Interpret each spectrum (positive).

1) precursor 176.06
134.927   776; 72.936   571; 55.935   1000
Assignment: Reads as inorganic or metal-containing ion. A better scan would help confirm this. Confidence 0.78. It comes off at 8.3 min.

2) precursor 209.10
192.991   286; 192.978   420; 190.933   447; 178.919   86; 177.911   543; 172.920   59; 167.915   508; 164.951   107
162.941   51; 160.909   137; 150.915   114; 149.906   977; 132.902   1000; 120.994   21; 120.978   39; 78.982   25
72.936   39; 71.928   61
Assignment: Reads as inorganic or metal-containing ion. Confidence 0.80. It comes off at 8.6 min.

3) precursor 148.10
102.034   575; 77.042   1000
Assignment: Reads as inorganic or metal-containing ion. A better scan would help confirm this. Confidence 0.78. It comes off at 8.1 min.

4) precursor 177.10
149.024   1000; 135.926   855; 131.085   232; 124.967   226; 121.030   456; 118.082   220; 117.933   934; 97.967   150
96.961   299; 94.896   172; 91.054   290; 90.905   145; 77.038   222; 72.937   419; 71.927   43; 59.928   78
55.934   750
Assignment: Reads as inorganic or metal-containing ion. A better scan would help confirm this. Confidence 0.78. It comes off at 8.4 min.

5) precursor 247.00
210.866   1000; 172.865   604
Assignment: Reads as inorganic or metal-containing ion. A better scan would help confirm this. Confidence 0.78. It comes off at 8.3 min.

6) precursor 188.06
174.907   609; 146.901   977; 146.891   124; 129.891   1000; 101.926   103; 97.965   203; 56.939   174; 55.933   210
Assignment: Reads as inorganic or metal-containing ion. Confidence 0.80. It comes off at 8.4 min.

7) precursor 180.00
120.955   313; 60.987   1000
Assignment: Reads as inorganic or metal-containing ion. A better scan would help confirm this. Confidence 0.78. It comes off at 8.1 min.

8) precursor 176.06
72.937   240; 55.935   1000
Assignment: Reads as inorganic or metal-containing ion. A better scan would help confirm this. Confidence 0.78. It comes off at 8.4 min.

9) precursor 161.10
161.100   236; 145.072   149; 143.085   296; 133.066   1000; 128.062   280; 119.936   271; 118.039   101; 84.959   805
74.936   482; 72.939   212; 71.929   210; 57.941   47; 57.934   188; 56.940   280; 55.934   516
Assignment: Reads as inorganic or metal-containing ion. A better scan would help confirm this. Confidence 0.78. It comes off at 8.5 min.

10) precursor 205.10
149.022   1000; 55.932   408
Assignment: Reads as inorganic or metal-containing ion. A better scan would help confirm this. Confidence 0.78. It comes off at 8.5 min.

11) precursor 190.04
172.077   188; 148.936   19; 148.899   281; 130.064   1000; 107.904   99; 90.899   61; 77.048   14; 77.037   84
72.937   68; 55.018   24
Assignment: Reads as inorganic or metal-containing ion. A better scan would help confirm this. Confidence 0.78. It comes off at 8.6 min.

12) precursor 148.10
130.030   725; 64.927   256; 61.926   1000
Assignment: Reads as inorganic or metal-containing ion. A better scan would help confirm this. Confidence 0.76. It comes off at 8.2 min.

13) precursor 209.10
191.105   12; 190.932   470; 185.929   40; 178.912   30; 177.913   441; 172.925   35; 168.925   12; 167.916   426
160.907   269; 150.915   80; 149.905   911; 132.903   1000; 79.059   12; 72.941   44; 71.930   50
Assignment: Reads as inorganic or metal-containing ion. Confidence 0.80. It comes off at 8.2 min.

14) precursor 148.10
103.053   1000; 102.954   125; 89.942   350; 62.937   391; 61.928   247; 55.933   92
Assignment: Reads as inorganic or metal-containing ion. A better scan would help confirm this. Confidence 0.78. It comes off at 8.5 min.

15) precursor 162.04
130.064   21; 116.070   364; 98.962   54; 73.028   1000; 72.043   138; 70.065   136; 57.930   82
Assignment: Unassigned. It comes off at 8.4 min.

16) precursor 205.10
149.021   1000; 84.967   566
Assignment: Reads as inorganic or metal-containing ion. A better scan would help confirm this. Confidence 0.78. It comes off at 8.4 min.

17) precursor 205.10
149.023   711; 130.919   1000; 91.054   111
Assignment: Reads as inorganic or metal-containing ion. A better scan would help confirm this. Confidence 0.78. It comes off at 8.4 min.

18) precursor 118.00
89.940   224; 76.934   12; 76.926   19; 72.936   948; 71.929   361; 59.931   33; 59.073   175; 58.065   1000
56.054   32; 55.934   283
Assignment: Reads as inorganic or metal-containing ion. Confidence 0.80. It comes off at 8.3 min.

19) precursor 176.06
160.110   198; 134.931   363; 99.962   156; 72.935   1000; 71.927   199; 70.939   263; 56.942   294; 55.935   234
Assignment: Reads as inorganic or metal-containing ion. A better scan would help confirm this. Confidence 0.78. It comes off at 8.1 min.

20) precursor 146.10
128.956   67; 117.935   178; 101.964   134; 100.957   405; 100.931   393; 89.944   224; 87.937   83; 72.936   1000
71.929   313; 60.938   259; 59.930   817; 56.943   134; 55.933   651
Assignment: Reads as inorganic or metal-containing ion. Confidence 0.80. It comes off at 8.4 min.

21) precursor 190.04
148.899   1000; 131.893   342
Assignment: Reads as inorganic or metal-containing ion. A better scan would help confirm this. Confidence 0.78. It comes off at 8.2 min.

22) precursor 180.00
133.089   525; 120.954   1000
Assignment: Reads as inorganic or metal-containing ion. A better scan would help confirm this. Confidence 0.78. It comes off at 8.4 min.

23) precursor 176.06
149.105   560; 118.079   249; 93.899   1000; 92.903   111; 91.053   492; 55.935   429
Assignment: Reads as inorganic or metal-containing ion. A better scan would help confirm this. Confidence 0.78. It comes off at 8.5 min.

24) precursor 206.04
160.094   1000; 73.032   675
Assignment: Reads as inorganic or metal-containing ion. A better scan would help confirm this. Confidence 0.78. It comes off at 8.3 min.

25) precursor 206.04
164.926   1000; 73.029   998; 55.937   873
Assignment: Reads as inorganic or metal-containing ion. A better scan would help confirm this. Confidence 0.78. It comes off at 8.2 min.

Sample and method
Instrument: ABI Sciex 5600 TripleTOF
Run type: standard
Run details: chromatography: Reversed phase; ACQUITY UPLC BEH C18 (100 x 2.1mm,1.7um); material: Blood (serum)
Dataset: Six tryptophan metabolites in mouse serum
